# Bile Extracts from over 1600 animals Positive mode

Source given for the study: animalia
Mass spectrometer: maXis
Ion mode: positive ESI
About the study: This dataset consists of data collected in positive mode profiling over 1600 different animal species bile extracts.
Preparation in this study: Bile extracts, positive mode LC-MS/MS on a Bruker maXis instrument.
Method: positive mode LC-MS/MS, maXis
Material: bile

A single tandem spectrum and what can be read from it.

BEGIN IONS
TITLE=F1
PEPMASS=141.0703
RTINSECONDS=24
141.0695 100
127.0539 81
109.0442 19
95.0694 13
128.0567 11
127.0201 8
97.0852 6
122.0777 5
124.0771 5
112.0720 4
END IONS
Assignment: Mass differences fit CH4O to 109.0442. Small ions: 127.0539 C10H7+. Formula candidates: C11H9+ 0.23.
